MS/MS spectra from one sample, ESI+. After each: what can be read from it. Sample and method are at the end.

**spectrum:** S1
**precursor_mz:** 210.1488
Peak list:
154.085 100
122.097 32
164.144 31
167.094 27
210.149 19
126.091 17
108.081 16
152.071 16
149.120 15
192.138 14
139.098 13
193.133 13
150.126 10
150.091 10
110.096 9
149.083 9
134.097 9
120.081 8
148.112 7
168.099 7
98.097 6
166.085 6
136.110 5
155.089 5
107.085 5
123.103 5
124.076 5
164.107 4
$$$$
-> Ion C12H20NO2+, likely [M+H]+ of C12H19NO2; structure open. Estimated probability 0.82. Retention time: 191 s.

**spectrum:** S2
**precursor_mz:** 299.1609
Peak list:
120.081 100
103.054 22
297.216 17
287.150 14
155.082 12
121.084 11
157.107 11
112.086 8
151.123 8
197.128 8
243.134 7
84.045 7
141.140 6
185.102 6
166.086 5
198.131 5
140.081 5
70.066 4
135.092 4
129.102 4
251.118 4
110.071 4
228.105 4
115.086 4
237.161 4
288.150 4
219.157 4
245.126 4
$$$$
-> Ion formula probably C14H23N2O5+. This ion alone may not settle the call. Estimated probability 0.58. Retention time: 192 s.

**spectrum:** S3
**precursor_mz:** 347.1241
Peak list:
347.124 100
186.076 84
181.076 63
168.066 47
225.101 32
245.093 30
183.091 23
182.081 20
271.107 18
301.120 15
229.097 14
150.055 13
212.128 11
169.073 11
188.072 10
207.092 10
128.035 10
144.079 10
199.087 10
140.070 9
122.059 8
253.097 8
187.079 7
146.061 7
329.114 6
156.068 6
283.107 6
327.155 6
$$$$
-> Ion C17H19N2O6+, likely [M+H]+ of C17H18N2O6; structure open. Estimated probability 0.71. Retention time: 193 s.
Chance of each structure for C17H18N2O6 [M+H]+: Nifedipine, COC(=O)C1=C(C)NC(C)=C(C(=O)OC)C1c1ccccc1[N+](=O)[O-] (0.10); COC(=O)C1=C(C(=O)OC)N(c2cc(OC)cc3cc[nH]c23)COC1 (0.06); COC(=O)C1=C(C(=O)OC)N(c2cccc3c2NC(=O)CC3)COC1 (0.04); COC(=O)C1=C(C(=O)OC)N(c2cccc3c2CNC(=O)C3)COC1 (0.04); COC(=O)C1=C(C(=O)OC)N(c2cccc3c2CCNC3=O)COC1 (0.04); none of these (0.72)

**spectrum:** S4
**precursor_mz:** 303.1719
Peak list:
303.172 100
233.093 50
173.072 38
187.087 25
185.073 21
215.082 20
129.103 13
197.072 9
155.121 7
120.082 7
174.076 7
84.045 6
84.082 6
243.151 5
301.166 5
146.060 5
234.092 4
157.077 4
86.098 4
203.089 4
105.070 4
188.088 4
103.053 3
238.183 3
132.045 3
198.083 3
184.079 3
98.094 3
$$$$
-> Ion formula probably C17H23N2O3+. Estimated probability 0.55. Retention time: 214 s.

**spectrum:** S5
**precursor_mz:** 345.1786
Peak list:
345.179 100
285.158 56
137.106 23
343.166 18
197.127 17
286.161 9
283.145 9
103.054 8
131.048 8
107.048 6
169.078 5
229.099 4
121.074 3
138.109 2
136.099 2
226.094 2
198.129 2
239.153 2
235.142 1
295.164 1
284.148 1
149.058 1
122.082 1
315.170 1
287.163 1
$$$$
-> Ion formula probably C19H25N2O4+. A better scan would help confirm this. Estimated probability 0.74. Retention time: 215 s.

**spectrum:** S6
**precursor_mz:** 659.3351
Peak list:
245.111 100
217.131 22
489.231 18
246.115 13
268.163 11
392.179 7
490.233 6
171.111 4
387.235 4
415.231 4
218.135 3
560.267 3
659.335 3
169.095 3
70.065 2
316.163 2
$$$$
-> Likely CC(NC(=O)C(N)C(C)C)C(=O)N1CCCC1C(=O)NC(Cc1ccccc1)C(=O)N1CCCC1C(=O)NC(CCC(=O)O)C(=O)O or a close isomer (C32H46N6O9, [M+H]+). Likely class: Carboxylic acids and derivatives. Estimated probability 0.80. Retention time: 223 s.
Chance of each structure for C32H46N6O9 [M+H]+: CC(NC(=O)C(N)C(C)C)C(=O)N1CCCC1C(=O)NC(Cc1ccccc1)C(=O)N1CCCC1C(=O)NC(CCC(=O)O)C(=O)O (0.80); none of these (0.20)

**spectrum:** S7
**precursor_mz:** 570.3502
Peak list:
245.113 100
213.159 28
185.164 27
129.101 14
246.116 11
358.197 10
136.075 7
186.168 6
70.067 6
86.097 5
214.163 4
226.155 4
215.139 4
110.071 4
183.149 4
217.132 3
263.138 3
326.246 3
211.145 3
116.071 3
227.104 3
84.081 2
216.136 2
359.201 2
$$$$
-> Ion formula probably C27H48N5O8+. A better scan would help confirm this. Estimated probability 0.70. Retention time: 232 s.
Chance of each structure for C27H47N5O8 [M+H]+: CCC(C)C(NC(=O)C1CCCN1)C(=O)NC(C(=O)NC(C(=O)NC(CCC(=O)O)C(=O)O)C(C)C)C(C)CC (0.14); CC(C)CC(NC(=O)C(CC(C)C)NC(=O)C1CCCN1C(=O)C(N)C(C)C)C(=O)NC(CCC(=O)O)C(=O)O (0.03); none of these (0.83)

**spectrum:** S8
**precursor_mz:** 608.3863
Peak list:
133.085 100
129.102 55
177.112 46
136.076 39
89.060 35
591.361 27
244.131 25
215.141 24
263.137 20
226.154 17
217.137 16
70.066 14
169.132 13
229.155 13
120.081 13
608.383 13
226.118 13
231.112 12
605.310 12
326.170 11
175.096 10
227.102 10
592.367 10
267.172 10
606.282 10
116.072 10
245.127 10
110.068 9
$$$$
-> Ion formula probably C26H58NO14+. Estimated probability 0.74. Retention time: 236 s.

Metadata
Source given for the study: food metagenome
MS platform: maXis
Study design: Grain, plant, animal-feed and complex food samples from the Global FoodOmics project were profiled by untargeted LC-MS/MS. The design is a survey of many different foods with no intervention.
Method: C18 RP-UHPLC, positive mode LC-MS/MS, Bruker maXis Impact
Material: White_potato_from_fresh_mashed_made_with_milk
Extract: ethanol
Food description: potato puree
Data set: GFOP - Food - Plate22 grain complex
